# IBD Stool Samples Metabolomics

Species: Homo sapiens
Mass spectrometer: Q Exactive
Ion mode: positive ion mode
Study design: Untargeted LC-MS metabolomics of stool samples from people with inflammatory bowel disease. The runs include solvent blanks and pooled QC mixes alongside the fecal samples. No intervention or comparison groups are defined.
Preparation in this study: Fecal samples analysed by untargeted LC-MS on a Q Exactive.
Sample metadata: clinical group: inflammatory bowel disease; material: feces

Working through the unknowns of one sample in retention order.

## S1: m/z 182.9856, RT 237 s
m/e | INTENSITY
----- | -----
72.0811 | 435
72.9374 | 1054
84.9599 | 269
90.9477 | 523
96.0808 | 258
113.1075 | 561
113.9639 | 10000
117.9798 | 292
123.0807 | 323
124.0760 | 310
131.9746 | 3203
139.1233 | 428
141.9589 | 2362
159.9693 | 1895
Likely inorganic or metal-containing ion.

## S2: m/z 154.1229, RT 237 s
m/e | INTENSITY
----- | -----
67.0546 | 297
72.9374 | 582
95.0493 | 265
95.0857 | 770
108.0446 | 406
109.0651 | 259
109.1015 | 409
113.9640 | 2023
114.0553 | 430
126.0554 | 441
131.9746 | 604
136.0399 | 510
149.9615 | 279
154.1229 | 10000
Best ion formula, uncertain: C9H16NO+.

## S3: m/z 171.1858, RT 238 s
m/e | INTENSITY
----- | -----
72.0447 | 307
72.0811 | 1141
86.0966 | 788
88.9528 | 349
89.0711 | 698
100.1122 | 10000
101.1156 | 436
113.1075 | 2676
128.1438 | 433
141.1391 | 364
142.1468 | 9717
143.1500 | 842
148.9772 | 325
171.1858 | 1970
Ion C10H23N2+, likely [M+H]+ of C10H22N2; structure open.
Ranked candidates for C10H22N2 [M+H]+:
  N,N,N',N'-tetraethylethene-1,2-diamine, CCN(C=CN(CC)CC)CC (0.17)
  other (0.83)
Peaks:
  171.1858 = precursor
  128.1438 = C8H18N+ (loss of C2H5N)
  113.1075 = C6H13N2+ (loss of C4H10)
  100.1122 = C6H14N+ (loss of C4H9N)
  86.0966 = C5H12N+ (loss of C5H11N)
  72.0811 = C4H10N+ (loss of C6H13N)

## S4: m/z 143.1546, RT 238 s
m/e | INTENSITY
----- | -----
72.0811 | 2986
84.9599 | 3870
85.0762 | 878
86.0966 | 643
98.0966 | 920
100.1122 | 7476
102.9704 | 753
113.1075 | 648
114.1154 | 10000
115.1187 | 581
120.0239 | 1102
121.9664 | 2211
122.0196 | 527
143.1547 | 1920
Ion C8H19N2+, likely [M+H]+ of C8H18N2; structure open.
Peaks:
  143.1547 = precursor
  113.1075 = C6H13N2+ (loss of C2H6)
  100.1122 = C6H14N+ (loss of C2H5N)
  98.0966 = C6H12N+ (loss of C2H7N)
  86.0966 = C5H12N+ (loss of C3H7N)
  85.0762 = C4H9N2+ (loss of C4H10)
  72.0811 = C4H10N+ (loss of C4H9N)

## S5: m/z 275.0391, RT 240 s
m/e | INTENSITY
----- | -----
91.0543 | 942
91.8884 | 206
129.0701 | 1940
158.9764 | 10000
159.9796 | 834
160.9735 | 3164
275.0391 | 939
Best ion formula, uncertain: C16H13Cl2+.
Peaks:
  275.0391 = precursor
  158.9764 = C7H5Cl2+
  129.0701 = C10H9+
  91.0543 = C7H7+

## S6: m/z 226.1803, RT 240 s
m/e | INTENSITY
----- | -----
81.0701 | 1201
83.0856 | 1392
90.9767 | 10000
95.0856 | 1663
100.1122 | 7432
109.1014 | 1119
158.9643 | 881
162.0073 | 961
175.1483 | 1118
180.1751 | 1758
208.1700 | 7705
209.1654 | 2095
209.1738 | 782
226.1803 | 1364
Ion formula C13H24NO2+; adduct and structure open.
Peaks:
  226.1803 = precursor
  208.1700 = C13H22NO+ (loss of H2O)
  180.1751 = C12H22N+ (loss of CH2O2)
  109.1014 = C8H13+
  100.1122 = C6H14N+
  95.0856 = C7H11+
  83.0856 = C6H11+
  81.0701 = C6H9+

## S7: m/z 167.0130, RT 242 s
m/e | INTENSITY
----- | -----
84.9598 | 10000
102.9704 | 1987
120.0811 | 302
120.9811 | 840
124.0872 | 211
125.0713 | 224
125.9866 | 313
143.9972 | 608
Likely inorganic or metal-containing ion.

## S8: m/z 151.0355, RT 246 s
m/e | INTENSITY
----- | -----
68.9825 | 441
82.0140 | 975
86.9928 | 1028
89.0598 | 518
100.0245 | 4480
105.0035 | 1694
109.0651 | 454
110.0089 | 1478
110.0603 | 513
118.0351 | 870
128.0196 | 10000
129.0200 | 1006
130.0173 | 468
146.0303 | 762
Probably not a sample metabolite as such: magnesium adduct ion, MgC5H7N2O2+.

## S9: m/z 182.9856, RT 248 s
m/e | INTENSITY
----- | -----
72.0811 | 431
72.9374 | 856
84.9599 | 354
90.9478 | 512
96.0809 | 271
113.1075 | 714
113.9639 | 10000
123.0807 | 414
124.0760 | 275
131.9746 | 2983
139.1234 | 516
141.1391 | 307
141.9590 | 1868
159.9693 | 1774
Likely inorganic or metal-containing ion.

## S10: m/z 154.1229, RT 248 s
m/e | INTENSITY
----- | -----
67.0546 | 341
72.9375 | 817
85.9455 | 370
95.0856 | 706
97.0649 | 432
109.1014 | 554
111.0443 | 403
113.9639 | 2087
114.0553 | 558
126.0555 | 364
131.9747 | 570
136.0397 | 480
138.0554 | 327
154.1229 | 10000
Best ion formula, uncertain: C9H16NO+.

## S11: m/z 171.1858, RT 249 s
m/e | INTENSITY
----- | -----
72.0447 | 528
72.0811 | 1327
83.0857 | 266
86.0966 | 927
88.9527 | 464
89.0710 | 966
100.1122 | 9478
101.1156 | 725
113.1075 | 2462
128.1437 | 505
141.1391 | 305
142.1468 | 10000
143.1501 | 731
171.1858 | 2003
Ion C10H23N2+, likely [M+H]+ of C10H22N2; structure open.
Ranked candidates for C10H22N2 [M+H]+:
  N,N,N',N'-tetraethylethene-1,2-diamine, CCN(C=CN(CC)CC)CC (0.17)
  other (0.83)
Peaks:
  171.1858 = precursor
  128.1437 = C8H18N+ (loss of C2H5N)
  113.1075 = C6H13N2+ (loss of C4H10)
  100.1122 = C6H14N+ (loss of C4H9N)
  86.0966 = C5H12N+ (loss of C5H11N)
  72.0811 = C4H10N+ (loss of C6H13N)

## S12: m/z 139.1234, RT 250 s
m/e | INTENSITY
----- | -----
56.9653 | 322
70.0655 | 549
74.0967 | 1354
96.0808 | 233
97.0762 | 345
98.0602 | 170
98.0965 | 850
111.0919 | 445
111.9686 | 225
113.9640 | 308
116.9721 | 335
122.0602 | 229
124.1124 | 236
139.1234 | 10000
Best ion formula, uncertain: C8H15N2+. The call may need more than this one scan.
Peaks:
  139.1234 = precursor
  111.0919 = C6H11N2+ (loss of C2H4)
  98.0965 = C6H12N+ (loss of C2H3N)
  97.0762 = C5H9N2+ (loss of C3H6)
  96.0808 = C6H10N+ (loss of C2H5N)
  74.0967 = C4H12N+ (loss of C4H3N)
  70.0655 = C4H8N+ (loss of C4H7N)

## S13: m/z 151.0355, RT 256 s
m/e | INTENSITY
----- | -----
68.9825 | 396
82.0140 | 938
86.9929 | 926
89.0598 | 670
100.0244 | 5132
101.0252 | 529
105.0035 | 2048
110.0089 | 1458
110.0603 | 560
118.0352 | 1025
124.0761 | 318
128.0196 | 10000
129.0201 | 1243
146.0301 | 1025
Probably not a sample metabolite as such: magnesium adduct ion, MgC5H7N2O2+.

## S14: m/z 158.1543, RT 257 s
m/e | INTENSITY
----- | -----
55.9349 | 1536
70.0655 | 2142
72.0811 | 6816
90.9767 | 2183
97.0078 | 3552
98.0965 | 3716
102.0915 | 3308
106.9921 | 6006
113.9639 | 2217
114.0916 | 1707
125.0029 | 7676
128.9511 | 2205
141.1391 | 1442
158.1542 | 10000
Best ion formula, uncertain: C9H20NO+.

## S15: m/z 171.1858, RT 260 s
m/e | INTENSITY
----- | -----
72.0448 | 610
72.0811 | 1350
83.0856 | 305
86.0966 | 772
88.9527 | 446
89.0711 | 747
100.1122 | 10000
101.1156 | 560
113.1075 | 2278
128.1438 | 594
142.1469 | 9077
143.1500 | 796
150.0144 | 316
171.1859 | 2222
Ion C10H23N2+, likely [M+H]+ of C10H22N2; structure open.
Ranked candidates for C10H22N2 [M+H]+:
  N,N,N',N'-tetraethylethene-1,2-diamine, CCN(C=CN(CC)CC)CC (0.17)
  other (0.83)
Peaks:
  171.1859 = precursor
  128.1438 = C8H18N+ (loss of C2H5N)
  113.1075 = C6H13N2+ (loss of C4H10)
  100.1122 = C6H14N+ (loss of C4H9N)
  86.0966 = C5H12N+ (loss of C5H11N)
  72.0811 = C4H10N+ (loss of C6H13N)

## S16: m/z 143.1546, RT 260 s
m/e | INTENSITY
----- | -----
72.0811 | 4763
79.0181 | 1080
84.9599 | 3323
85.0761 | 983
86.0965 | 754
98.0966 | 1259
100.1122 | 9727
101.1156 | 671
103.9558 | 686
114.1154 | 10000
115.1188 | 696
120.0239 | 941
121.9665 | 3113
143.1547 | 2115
Ion C8H19N2+, likely [M+H]+ of C8H18N2; structure open.
Peaks:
  143.1547 = precursor
  100.1122 = C6H14N+ (loss of C2H5N)
  98.0966 = C6H12N+ (loss of C2H7N)
  86.0965 = C5H12N+ (loss of C3H7N)
  85.0761 = C4H9N2+ (loss of C4H10)
  72.0811 = C4H10N+ (loss of C4H9N)

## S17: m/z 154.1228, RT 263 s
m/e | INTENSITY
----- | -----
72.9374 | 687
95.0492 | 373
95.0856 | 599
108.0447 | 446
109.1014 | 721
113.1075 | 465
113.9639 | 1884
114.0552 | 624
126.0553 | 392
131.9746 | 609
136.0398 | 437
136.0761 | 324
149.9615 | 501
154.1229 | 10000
Ion formula C9H16NO+; adduct and structure open. A better scan would help confirm this.

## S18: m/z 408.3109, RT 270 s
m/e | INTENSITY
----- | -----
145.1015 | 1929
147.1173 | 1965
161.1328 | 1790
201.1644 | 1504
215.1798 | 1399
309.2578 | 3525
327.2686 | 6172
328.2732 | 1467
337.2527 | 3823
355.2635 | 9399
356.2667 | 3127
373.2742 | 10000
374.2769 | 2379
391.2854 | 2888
Tentatively 12-Ketolithocholic acid, CC(CCC(=O)O)C1CCC2C3CCC4CC(O)CCC4(C)C3CC(=O)C12C (C24H38O4, [M+NH4]+).
Ranked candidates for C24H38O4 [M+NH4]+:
  12-Ketolithocholic acid, CC(CCC(=O)O)C1CCC2C3CCC4CC(O)CCC4(C)C3CC(=O)C12C (0.56)
  7beta-Hydroxy-12-oxo-5beta-cholan-24-oic Acid, CC(CCC(=O)O)C1CCC2C3C(O)CC4CCCCC4(C)C3CC(=O)C12C (0.07)
  3a,7k-chenodeoxy-cholic-acid, CC(CCC(=O)O)C1CCC2C3C(=O)CC4CC(O)CCC4(C)C3CCC12C (0.06)
  other (0.31)
Peaks:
  391.2854 = C24H39O4+ (loss of NH3)
  373.2742 = C24H37O3+ (loss of H2O + NH3)
  355.2635 = C24H35O2+ (loss of 2 H2O + NH3)
  337.2527 = C24H33O+ (loss of H9NO3)
  327.2686 = C23H35O+ (loss of CH7NO3)
  309.2578 = C23H33+ (loss of CH9NO4)
  215.1798 = C16H23+
  201.1644 = C15H21+
  161.1328 = C12H17+
  147.1173 = C11H15+
  145.1015 = C11H13+

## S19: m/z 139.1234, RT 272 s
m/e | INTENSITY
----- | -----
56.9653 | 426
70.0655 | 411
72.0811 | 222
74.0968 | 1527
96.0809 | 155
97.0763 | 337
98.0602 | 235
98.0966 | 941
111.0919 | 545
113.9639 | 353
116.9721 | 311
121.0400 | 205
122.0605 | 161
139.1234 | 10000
Best ion formula, uncertain: C8H15N2+. A better scan would help confirm this.
Peaks:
  139.1234 = precursor
  111.0919 = C6H11N2+ (loss of C2H4)
  98.0966 = C6H12N+ (loss of C2H3N)
  97.0763 = C5H9N2+ (loss of C3H6)
  96.0809 = C6H10N+ (loss of C2H5N)
  74.0968 = C4H12N+ (loss of C4H3N)
  72.0811 = C4H10N+ (loss of C4H5N)
  70.0655 = C4H8N+ (loss of C4H7N)

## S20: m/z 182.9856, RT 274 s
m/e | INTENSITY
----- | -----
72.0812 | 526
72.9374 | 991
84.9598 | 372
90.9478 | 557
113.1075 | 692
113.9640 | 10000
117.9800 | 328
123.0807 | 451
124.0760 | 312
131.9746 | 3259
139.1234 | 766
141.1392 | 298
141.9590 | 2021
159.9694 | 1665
Likely inorganic or metal-containing ion.

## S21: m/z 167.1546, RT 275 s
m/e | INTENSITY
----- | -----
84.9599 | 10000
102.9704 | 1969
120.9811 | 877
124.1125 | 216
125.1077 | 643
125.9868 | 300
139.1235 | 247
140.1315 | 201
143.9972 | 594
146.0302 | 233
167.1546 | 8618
Best ion formula, uncertain: C10H19N2+. The call may need more than this one scan. Much of the strong signal is not assigned to this ion.

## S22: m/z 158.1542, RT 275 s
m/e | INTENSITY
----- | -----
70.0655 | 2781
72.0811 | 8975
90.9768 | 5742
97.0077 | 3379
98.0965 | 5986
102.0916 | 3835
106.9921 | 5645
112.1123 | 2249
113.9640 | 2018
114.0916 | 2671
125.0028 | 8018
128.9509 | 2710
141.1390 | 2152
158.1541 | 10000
Ion C9H20NO+, likely [M+H]+ of C9H19NO; structure open.

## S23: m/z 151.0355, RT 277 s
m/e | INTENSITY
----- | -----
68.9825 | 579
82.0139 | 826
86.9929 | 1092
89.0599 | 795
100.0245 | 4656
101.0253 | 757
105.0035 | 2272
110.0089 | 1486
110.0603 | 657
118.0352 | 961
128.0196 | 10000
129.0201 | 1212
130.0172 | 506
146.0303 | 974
Probably not a sample metabolite as such: magnesium adduct ion, MgC5H7N2O2+.

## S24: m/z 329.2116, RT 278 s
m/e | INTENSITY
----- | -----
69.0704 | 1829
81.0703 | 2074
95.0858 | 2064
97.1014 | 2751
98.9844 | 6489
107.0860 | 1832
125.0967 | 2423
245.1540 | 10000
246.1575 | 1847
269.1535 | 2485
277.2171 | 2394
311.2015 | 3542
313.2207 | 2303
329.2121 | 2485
Ion C21H29O3+, likely [M+H]+ of C21H28O3; structure open.
Ranked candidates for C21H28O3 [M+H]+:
  COc1c(C)c2c3c(c1O)C(C)CCC3C(C)C21C=CC(C)(C)O1 (0.06)
  CC(C)c1cc2c(c(O)c1O)CC13CCCC(C)(C)C1=CC2(C)O3 (0.04)
  CCCCCc1cc(O)c2c(c1)OC(C)(C)C1=C2C(=O)C(C)CC1 (0.03)
  other (0.87)
Peaks:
  329.2121 = precursor
  311.2015 = C21H27O2+ (loss of H2O)
  269.1535 = C18H21O2+ (loss of C3H8O)
  245.1540 = C16H21O2+ (loss of C5H8O)
  125.0967 = C8H13O+
  107.0860 = C8H11+
  97.1014 = C7H13+
  95.0858 = C7H11+
  81.0703 = C6H9+
  69.0704 = C5H9+

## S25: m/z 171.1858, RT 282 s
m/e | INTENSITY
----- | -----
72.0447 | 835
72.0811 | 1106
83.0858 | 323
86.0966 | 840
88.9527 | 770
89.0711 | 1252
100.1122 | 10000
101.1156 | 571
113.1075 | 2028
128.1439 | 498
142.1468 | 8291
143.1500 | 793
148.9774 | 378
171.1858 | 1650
Ion C10H23N2+, likely [M+H]+ of C10H22N2; structure open.
Ranked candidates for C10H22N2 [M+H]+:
  N,N,N',N'-tetraethylethene-1,2-diamine, CCN(C=CN(CC)CC)CC (0.17)
  other (0.83)
Peaks:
  171.1858 = precursor
  128.1439 = C8H18N+ (loss of C2H5N)
  113.1075 = C6H13N2+ (loss of C4H10)
  100.1122 = C6H14N+ (loss of C4H9N)
  86.0966 = C5H12N+ (loss of C5H11N)
  72.0811 = C4H10N+ (loss of C6H13N)

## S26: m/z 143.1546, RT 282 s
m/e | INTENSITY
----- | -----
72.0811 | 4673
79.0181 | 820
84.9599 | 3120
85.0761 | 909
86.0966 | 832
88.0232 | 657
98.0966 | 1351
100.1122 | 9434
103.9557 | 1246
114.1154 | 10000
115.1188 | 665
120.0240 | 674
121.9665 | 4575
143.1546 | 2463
Ion C8H19N2+, likely [M+H]+ of C8H18N2; structure open.
Peaks:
  143.1546 = precursor
  100.1122 = C6H14N+ (loss of C2H5N)
  98.0966 = C6H12N+ (loss of C2H7N)
  86.0966 = C5H12N+ (loss of C3H7N)
  85.0761 = C4H9N2+ (loss of C4H10)
  72.0811 = C4H10N+ (loss of C4H9N)

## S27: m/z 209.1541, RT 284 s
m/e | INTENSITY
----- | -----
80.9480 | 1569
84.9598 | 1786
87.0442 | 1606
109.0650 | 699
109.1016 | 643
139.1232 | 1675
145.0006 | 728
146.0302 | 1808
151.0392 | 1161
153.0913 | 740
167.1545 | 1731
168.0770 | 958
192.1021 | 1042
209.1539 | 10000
Best ion formula, uncertain: C13H21O2+. A better scan would help confirm this.

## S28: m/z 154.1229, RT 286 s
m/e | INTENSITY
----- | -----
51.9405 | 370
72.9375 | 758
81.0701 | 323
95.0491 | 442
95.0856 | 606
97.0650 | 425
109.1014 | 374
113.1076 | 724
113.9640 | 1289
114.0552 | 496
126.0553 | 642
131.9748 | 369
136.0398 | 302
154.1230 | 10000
Best ion formula, uncertain: C9H16NO+.

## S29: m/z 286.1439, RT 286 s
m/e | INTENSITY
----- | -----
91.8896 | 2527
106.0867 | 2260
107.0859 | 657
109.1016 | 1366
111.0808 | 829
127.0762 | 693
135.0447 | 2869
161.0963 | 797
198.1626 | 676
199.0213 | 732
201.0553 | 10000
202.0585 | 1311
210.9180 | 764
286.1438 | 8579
Tentatively Piperine, O=C(C=CC=Cc1ccc2c(c1)OCO2)N1CCCCC1 (C17H19NO3, [M+H]+).
Ranked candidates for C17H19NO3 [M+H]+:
  Piperine, O=C(C=CC=Cc1ccc2c(c1)OCO2)N1CCCCC1 (0.67)
  other (0.33)
Peaks:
  286.1438 = precursor
  201.0553 = C12H9O3+ (loss of C5H11N)
  161.0963 = C11H13O+
  135.0447 = C8H7O2+
  127.0762 = C7H11O2+
  111.0808 = C7H11O+
  109.1016 = C8H13+
  107.0859 = C8H11+
  106.0867 = C4H12NO2+
